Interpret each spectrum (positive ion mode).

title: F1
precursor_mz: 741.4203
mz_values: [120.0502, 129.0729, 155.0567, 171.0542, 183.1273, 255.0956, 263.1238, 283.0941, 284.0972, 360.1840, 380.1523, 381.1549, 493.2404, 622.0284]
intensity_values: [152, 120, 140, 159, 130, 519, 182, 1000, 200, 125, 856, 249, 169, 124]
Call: Not annotated. Elutes at 4.0 min.

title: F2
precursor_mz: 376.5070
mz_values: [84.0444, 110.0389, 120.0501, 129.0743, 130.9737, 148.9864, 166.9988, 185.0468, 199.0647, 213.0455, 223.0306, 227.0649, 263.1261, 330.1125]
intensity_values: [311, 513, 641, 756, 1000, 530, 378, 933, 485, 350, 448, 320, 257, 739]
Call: Reads as inorganic or metal-containing ion. This scan alone may not settle the call. Confidence 0.78. Elutes at 4.1 min.

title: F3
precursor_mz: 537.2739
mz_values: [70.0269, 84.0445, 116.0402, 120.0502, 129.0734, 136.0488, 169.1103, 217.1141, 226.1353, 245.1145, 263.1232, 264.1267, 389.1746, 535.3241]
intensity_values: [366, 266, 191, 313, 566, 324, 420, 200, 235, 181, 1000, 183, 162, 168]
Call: Small ions: 84.0445 C4H6NO+. Elutes at 4.1 min.

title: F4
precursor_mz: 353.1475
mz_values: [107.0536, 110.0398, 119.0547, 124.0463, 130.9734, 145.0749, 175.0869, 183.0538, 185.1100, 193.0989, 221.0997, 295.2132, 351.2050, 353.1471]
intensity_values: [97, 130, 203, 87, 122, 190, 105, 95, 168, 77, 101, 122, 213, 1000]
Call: Best ion formula, uncertain: C18H22N2NaO4+. This scan alone may not settle the call. Elutes at 4.2 min.

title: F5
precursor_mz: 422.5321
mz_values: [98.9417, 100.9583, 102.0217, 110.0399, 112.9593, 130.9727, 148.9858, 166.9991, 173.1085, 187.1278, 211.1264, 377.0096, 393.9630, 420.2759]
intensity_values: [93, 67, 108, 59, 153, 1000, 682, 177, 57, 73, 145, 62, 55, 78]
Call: Reads as inorganic or metal-containing ion. Confidence 0.80. Elutes at 4.4 min.

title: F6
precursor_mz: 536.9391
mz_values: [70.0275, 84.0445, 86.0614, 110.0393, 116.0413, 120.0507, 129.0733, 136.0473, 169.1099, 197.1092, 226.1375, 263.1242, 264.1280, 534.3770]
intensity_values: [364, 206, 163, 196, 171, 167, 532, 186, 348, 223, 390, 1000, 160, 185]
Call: Small ions: 84.0445 C4H6NO+. Elutes at 4.4 min.

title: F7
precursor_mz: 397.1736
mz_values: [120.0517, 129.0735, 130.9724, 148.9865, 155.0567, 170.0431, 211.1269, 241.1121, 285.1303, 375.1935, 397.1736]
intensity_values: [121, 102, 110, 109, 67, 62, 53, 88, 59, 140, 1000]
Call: Best ion formula, uncertain: C20H26N2NaO5+. This scan alone may not settle the call. Elutes at 4.6 min.

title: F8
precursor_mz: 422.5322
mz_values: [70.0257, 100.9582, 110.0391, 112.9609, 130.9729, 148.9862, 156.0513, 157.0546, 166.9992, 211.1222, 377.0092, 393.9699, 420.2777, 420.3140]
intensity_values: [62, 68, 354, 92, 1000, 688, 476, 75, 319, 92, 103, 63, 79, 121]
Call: Reads as inorganic or metal-containing ion. This scan alone may not settle the call. Confidence 0.78. Elutes at 5.0 min.

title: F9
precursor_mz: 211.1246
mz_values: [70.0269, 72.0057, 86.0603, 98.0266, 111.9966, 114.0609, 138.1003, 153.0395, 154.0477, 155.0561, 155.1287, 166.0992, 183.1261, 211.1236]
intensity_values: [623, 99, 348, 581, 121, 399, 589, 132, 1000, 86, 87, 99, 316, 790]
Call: No annotation. Elutes at 5.1 min.

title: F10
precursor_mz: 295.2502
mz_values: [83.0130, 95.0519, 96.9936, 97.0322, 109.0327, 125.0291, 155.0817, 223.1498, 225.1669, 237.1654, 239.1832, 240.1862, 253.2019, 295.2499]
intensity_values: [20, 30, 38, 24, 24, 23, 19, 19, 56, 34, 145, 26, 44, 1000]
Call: Precursor loses C3H6 to 253.2019. Small ions: 83.0130 C4H3O2+. Elutes at 5.6 min.

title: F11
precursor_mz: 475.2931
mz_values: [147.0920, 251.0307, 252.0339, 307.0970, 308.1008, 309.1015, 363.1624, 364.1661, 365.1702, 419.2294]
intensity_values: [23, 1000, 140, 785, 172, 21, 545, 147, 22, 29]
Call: Best ion formula, uncertain: C26H35N8O+. Another ion of the same compound would help confirm this. Some main peaks are unassigned, so the spectrum may be mixed. Elutes at 5.7 min.

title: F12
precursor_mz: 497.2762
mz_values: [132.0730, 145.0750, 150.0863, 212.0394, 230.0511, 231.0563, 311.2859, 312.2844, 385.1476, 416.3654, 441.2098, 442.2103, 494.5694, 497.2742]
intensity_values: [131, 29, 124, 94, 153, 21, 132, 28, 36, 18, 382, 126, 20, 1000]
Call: Best ion formula, uncertain: C26H34N8NaO+. This scan alone may not settle the call. Elutes at 5.7 min.

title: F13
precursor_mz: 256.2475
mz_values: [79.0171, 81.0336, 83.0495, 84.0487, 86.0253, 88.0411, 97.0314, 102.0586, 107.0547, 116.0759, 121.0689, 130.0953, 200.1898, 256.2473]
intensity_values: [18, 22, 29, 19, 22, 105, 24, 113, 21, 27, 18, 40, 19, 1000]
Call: Unassigned. Elutes at 5.9 min.

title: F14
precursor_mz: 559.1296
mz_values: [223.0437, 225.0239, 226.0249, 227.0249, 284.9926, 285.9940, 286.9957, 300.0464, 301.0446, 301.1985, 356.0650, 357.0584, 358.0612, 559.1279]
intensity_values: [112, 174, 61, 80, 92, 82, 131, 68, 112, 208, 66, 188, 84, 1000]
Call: Best ion formula, uncertain: C26H25ClN6NaO3S+. This scan alone may not settle the call. Confidence 0.69. Elutes at 6.2 min.
Chance of each structure for C26H25ClN6O3S [M+Na]+: N#CCCN(C1CCCC1)S(=O)(=O)c1ccc(Nc2ncc3c(n2)-c2ccc(Cl)cc2NC(=O)C3)cc1 0.08; [C-]#[N+]CCN(C1CCCC1)S(=O)(=O)c1ccc(Nc2ncc3c(n2)-c2ccc(Cl)cc2NC(=O)C3)cc1 0.03; other 0.89

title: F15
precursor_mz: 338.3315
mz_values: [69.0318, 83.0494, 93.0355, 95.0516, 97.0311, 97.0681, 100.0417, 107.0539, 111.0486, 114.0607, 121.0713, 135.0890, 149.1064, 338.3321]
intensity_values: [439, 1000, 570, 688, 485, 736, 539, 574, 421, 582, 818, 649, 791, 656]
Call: Small ions: 83.0494 C5H7O+. Elutes at 6.8 min.

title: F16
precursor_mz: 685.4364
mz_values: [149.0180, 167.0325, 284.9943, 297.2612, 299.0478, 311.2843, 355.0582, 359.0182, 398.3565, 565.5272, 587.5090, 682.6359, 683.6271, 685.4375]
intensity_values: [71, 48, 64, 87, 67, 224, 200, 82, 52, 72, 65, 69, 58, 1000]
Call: Composition C42H63NaO4P+; not identified further. Another ion of the same compound would help confirm this. Elutes at 7.0 min.

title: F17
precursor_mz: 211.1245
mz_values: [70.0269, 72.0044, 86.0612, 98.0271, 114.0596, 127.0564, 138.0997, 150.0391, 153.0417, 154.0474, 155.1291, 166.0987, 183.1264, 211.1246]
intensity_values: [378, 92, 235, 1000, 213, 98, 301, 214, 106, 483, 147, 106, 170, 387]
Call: Unassigned. Elutes at 7.1 min.

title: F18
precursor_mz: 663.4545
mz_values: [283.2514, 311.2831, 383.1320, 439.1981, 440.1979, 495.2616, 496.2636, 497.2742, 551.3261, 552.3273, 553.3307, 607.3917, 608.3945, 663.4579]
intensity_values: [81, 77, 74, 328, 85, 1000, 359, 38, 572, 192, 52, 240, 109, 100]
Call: Composition C42H64O4P+; not identified further. This scan alone may not settle the call. Elutes at 7.2 min.

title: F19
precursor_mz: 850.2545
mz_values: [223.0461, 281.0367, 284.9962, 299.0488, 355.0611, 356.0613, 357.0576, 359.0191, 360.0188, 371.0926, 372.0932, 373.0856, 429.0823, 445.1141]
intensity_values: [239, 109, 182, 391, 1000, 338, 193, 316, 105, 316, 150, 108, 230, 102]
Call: Best ion formula, uncertain: C42H44NO18+. Another ion of the same compound would help confirm this. Confidence 0.76. Elutes at 7.6 min.
Fragment ions: m/z 284.9962 C6H7NO12+•; m/z 356.0613 C14H14NO10+; m/z 360.0188 C12H10NO12+; m/z 371.0926 C23H15O5+; m/z 429.0823 C21H17O10+; m/z 445.1141 C22H21O10+

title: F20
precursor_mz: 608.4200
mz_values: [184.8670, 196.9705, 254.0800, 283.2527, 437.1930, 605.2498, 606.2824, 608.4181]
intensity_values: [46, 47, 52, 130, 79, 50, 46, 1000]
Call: Best ion formula, uncertain: C31H64NO6P2+. This scan alone may not settle the call. Elutes at 8.0 min.

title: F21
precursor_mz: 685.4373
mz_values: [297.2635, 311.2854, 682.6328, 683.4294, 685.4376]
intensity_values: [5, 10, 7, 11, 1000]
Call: Composition C42H63NaO4P+; not identified further. Another ion of the same compound would help confirm this. Elutes at 8.2 min.

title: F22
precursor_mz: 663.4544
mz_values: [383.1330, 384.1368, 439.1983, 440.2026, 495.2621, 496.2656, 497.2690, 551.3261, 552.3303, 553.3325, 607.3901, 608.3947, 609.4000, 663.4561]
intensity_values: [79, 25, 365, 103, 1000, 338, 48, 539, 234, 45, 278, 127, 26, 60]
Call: Composition C42H64O4P+; not identified further. This scan alone may not settle the call. Elutes at 8.4 min.

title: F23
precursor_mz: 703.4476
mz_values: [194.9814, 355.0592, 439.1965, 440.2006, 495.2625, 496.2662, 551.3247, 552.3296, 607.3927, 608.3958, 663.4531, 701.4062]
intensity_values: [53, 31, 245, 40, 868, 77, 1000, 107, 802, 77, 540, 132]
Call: Best ion formula, uncertain: C42H65NaO5P+. Confidence 0.87. Elutes at 8.5 min.
Fragment ions: m/z 194.9814 C6H5NaO4P+; m/z 495.2625 C28H41NaO4P+; m/z 551.3247 C32H49NaO4P+; m/z 607.3927 C38H56O4P+

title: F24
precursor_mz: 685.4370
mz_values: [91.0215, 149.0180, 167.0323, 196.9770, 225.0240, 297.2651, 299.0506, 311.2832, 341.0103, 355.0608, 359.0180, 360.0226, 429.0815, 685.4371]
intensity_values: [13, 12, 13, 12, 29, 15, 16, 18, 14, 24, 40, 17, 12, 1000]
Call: Best ion formula, uncertain: C42H63NaO4P+. Another ion of the same compound would help confirm this. Elutes at 8.8 min.

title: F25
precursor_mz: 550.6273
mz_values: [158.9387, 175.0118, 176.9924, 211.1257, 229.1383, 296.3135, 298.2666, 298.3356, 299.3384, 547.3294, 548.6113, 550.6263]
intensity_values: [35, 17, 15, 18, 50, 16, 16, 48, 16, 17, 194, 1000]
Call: Reads as inorganic or metal-containing ion. This scan alone may not settle the call. Confidence 0.78. Elutes at 8.9 min.

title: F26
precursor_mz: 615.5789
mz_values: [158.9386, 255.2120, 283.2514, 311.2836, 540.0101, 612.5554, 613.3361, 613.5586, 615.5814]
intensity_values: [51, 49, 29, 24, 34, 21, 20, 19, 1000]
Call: Best ion formula, uncertain: C38H76N2NaO2+. This scan alone may not settle the call. Elutes at 8.9 min.

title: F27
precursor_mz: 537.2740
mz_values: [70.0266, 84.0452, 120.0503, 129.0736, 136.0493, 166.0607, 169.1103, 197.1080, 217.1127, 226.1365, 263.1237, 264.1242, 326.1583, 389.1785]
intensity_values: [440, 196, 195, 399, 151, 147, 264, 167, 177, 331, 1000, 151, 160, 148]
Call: Small ions: 166.0607 C7H8N3O2+. Elutes at 9.4 min.

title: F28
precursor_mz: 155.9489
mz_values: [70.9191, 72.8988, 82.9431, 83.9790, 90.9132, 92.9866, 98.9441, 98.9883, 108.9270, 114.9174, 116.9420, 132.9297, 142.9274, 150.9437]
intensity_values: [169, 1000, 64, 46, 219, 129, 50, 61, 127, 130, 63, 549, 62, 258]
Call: Reads as inorganic or metal-containing ion. Confidence 0.80. Elutes at 9.5 min.

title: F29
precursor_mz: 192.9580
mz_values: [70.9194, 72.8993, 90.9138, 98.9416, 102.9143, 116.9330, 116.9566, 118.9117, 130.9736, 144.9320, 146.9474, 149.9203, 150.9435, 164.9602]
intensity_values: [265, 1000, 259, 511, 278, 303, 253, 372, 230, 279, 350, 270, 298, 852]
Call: Reads as inorganic or metal-containing ion. Confidence 0.80. Elutes at 9.5 min.

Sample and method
Study organism: Skin microbe isolates
Acquired on: impact HD
Study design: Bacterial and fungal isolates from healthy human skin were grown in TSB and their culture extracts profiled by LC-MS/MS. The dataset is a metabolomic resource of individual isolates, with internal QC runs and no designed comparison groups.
Extract: SPE HLB, 100% MeOH elution
Setting: human skin isolate
Medium: TSB
Material: culture extract of skin isolate
Title: Human Skin Microbiome Isolates
Accession: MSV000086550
